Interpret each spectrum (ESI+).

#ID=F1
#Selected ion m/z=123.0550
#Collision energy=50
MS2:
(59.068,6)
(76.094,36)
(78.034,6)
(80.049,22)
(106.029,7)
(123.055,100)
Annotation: The ion is C6H7N2O+. Possibly formed in the source. Retention 7.3 min.

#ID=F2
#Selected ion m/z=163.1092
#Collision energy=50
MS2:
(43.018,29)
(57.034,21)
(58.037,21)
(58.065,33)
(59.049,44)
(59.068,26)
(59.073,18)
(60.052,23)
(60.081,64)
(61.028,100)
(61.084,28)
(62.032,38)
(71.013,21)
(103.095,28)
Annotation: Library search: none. No formula scored well. Low-mass fragments fit 61.028 C2H5O2+, 60.081 C3H10N+, 59.049 C3H7O+, 58.065 C3H8N+, 57.034 C3H5O+, 43.018 C2H3O+. The spectrum may be mixed. Retention 7.3 min.

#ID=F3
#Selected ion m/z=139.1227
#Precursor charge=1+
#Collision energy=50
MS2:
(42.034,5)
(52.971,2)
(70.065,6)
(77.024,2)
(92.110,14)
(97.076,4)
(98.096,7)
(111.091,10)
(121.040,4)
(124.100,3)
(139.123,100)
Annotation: The ion is C8H15N2+. (p = 1.00). Retention 7.3 min.
Fragment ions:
139.123 C8H15N2+ precursor
111.091 C6H11N2+
98.096 C6H12N+
97.076 C5H9N2+
70.065 C4H8N+
42.034 C2H4N+

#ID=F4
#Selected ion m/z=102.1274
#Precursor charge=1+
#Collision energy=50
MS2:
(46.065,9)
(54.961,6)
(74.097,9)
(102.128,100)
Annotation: Likely formula C6H15N ([M+H]+, ion C6H16N+). Likely class: Organonitrogen compounds. (p = 0.83). Retention 7.3 min.
Structure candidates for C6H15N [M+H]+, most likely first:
Triethylamine, CCN(CC)CC 0.48
hexylamine, CCCCCCN 0.07
something else 0.45
Fragment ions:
102.128 C6H16N+ precursor
74.097 C4H12N+
46.065 C2H8N+

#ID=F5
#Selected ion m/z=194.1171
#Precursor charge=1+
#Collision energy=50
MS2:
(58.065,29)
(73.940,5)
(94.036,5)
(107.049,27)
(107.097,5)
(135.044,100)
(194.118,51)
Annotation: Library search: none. No formula scored well. Neutral losses: C3H9N to 135.044. Low-mass fragments fit 107.049 C7H7O+, 58.065 C3H8N+. Retention 7.4 min.

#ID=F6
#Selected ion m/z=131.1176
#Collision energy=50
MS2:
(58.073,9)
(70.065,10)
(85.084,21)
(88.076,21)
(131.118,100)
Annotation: Likely formula C6H14N2O ([M+H]+, ion C6H15N2O+). (p = 0.83). Retention 7.3 min.
Structure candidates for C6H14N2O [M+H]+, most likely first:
1-Piperazineethanol, OCCN1CCNCC1 0.10
something else 0.90
Fragment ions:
131.118 C6H15N2O+ precursor
88.076 C4H10NO+
70.065 C4H8N+

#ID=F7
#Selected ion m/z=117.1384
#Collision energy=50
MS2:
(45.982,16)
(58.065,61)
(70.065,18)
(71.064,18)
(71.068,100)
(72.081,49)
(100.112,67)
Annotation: Likely formula C6H16N2 ([M+H]+, ion C6H17N2+). Likely class: Organonitrogen compounds. (p = 0.73) The spectrum may be mixed. Retention 7.3 min.
Fragment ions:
100.112 C6H14N+
72.081 C4H10N+
58.065 C3H8N+

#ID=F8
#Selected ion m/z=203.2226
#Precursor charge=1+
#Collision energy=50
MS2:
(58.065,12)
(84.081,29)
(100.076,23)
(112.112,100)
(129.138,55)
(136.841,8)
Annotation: C10H26N4, seen as [M+H]+; assigned to Spermine, NCCCNCCCCNCCCN. Retention 7.3 min.

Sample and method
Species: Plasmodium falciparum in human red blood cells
Acquired on: Thermo Orbitrap Exploris 240
Health: infected
Strain: PfD7-GFP
Treatment: vehicle (DMSO)
Time: 8 h
Material: red blood cells
Run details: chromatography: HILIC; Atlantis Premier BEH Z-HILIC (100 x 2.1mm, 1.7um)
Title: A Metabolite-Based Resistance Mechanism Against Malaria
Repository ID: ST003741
